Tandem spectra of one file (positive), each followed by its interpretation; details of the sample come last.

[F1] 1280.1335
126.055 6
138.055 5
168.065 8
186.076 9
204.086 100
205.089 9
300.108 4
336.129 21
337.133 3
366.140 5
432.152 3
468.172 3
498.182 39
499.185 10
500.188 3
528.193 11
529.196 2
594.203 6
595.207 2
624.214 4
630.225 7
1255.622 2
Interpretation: By mass alone: 168.065 C8H10NO3+, 126.055 C6H8NO2+. No confident formula. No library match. Retention time: 7.6 min.

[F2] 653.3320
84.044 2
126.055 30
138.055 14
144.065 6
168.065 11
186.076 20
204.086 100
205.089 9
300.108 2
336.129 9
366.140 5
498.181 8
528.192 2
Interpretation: By mass alone: 144.065 C6H10NO3+, 138.055 C7H8NO2+, 126.055 C6H8NO2+. No confident formula. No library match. Retention time: 7.6 min.

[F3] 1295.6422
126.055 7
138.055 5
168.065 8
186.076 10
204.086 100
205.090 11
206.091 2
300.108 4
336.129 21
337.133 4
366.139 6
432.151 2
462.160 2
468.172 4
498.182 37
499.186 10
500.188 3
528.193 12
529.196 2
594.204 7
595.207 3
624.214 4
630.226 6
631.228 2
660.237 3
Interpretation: By mass alone: 168.065 C8H10NO3+, 126.055 C6H8NO2+. No confident formula. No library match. Retention time: 7.7 min.

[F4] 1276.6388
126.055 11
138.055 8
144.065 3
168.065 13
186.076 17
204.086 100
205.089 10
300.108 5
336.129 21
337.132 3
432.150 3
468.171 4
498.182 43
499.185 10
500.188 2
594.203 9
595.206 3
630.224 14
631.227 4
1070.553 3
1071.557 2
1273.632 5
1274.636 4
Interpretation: By mass alone: 168.065 C8H10NO3+, 138.055 C7H8NO2+, 126.055 C6H8NO2+. No confident formula. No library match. Retention time: 7.8 min.

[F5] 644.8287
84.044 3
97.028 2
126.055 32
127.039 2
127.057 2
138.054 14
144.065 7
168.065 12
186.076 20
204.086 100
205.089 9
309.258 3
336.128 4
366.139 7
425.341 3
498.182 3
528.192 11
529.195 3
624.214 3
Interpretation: By mass alone: 144.065 C6H10NO3+, 138.054 C7H8NO2+, 126.055 C6H8NO2+. No confident formula. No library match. Retention time: 7.8 min.

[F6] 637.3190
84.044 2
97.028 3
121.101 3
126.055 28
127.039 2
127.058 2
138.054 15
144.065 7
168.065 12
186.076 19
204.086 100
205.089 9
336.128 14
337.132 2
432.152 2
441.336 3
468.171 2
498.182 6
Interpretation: By mass alone: 168.065 C8H10NO3+, 144.065 C6H10NO3+, 126.055 C6H8NO2+. No confident formula. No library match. Retention time: 7.9 min.

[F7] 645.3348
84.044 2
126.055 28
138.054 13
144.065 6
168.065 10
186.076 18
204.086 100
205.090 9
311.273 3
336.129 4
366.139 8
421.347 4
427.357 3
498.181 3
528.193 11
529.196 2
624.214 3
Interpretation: By mass alone: 144.065 C6H10NO3+, 138.054 C7H8NO2+, 126.055 C6H8NO2+. No confident formula. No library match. Retention time: 8.0 min.

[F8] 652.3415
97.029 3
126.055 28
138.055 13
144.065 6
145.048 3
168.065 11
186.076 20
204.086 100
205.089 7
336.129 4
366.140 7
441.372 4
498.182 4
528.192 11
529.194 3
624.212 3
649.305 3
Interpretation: By mass alone: 144.065 C6H10NO3+, 138.055 C7H8NO2+, 126.055 C6H8NO2+. No confident formula. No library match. Retention time: 8.1 min.

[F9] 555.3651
204.087 6
495.344 100 C30H48NaO4+ (loss of C2H4O2)
496.347 32
497.349 5
555.366 38 precursor
Interpretation: Ion formula probably C32H52NaO6+. A better scan would help confirm this. Estimated probability 0.84. Retention time: 8.4 min.

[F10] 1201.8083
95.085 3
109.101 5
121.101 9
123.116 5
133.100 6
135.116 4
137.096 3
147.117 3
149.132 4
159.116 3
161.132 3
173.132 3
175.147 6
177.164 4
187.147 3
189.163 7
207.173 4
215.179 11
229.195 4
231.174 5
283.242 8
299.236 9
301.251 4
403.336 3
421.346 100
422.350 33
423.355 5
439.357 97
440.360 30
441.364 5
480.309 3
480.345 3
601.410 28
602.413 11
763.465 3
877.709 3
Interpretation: By mass alone: 133.100 C10H13+, 121.101 C9H13+. No confident formula. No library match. Retention time: 9.6 min.

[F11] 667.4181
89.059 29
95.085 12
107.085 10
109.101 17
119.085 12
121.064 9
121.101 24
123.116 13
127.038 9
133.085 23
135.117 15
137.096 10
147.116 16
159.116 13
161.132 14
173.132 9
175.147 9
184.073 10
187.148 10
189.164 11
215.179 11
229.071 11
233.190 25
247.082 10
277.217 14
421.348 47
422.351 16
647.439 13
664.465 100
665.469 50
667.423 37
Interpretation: By mass alone: 173.132 C13H17+, 161.132 C12H17+, 159.116 C12H15+, 147.116 C11H15+, 137.096 C9H13O+, 135.117 C10H15+, 123.116 C9H15+, 121.101 C9H13+, 119.085 C9H11+, 109.101 C8H13+, 107.085 C8H11+, 95.085 C7H11+, 89.059 C4H9O2+. No confident formula. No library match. Retention time: 10.2 min.

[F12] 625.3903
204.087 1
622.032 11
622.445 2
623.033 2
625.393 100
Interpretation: Ion formula C32H58NaO10+; adduct and structure open. Another ion of the same compound would help confirm this. Retention time: 10.3 min.

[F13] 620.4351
89.060 20 C4H9O2+
121.065 10 C8H9O+
133.085 15 C6H13O3+
147.080 7 C10H11O+
165.090 6 C10H13O2+
177.112 4 C8H17O4+
204.086 3 C8H14NO5+
233.190 20 C16H25O+
234.193 5
277.216 10 C18H29O2+
540.008 5
603.412 19
604.415 7
620.438 100 precursor
Interpretation: Tentatively Igepal CA, CC(C)(C)CC(C)(C)c1ccc(OCCOCCOCCOCCOCCOCCOCCOCCOCCO)cc1 (C32H58O10, [M+NH4]+). Estimated probability 0.58. Retention time: 10.3 min.
Chance of each structure for C32H58O10 [M+NH4]+: Igepal CA, CC(C)(C)CC(C)(C)c1ccc(OCCOCCOCCOCCOCCOCCOCCOCCOCCO)cc1, p=0.58; CCCCCCCCc1ccc(OCCOCCOCCOCCOCCOCCOCCOCCOCCO)cc1, p=0.13; something else, p=0.29

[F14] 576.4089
89.060 24 C4H9O2+
98.984 5
121.064 13 C8H9O+
133.085 13 C6H13O3+
147.080 8 C10H11O+
165.090 8 C10H13O2+
177.112 5 C8H17O4+
233.189 21 C16H25O+
234.193 5
261.036 7
277.215 13 C18H29O2+
447.260 4 C22H39O9+
559.384 34 C30H55O9+ (loss of NH3)
560.388 12
573.340 8
574.344 4
576.410 100 precursor
Interpretation: Likely Anapoe-X-114, CC(C)(C)CC(C)(C)c1ccc(OCCOCCOCCOCCOCCOCCOCCOCCO)cc1 (C30H54O9, [M+NH4]+). Estimated probability 0.73. Retention time: 10.3 min.
Chance of each structure for C30H54O9 [M+NH4]+: Anapoe-X-114, CC(C)(C)CC(C)(C)c1ccc(OCCOCCOCCOCCOCCOCCOCCOCCO)cc1, p=0.73; CCCCCCCCc1ccc(OCCOCCOCCOCCOCCOCCOCCOCCO)cc1, p=0.04; something else, p=0.23

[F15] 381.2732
121.064 5 C8H9O+
128.070 7 C6H10NO2+
140.070 26 C7H10NO2+
166.085 31 C9H12NO2+
271.153 16
324.253 5 C19H34NO3+ (loss of C2H3NO)
381.275 100 precursor
Interpretation: Likely formula C21H36N2O4 ([M+H]+, ion C21H37N2O4+). A better scan would help confirm this. Estimated probability 0.73. Retention time: 10.5 min.

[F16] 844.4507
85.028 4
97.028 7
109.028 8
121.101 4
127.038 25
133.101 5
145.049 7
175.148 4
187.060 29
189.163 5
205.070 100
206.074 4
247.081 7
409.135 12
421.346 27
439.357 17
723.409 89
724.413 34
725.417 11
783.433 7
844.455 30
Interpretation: Ion formula probably C44H68NaO14+. What was isolated is the M+1 isotope of that ion. Estimated probability 0.60. Retention time: 11.4 min.

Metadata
Species: Melophlus (sponge)
Setting: Guam
Material: frozen sponge tissue
Method: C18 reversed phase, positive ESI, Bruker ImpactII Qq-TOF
Extract: dichloromethane-methanol (1:1)
Study: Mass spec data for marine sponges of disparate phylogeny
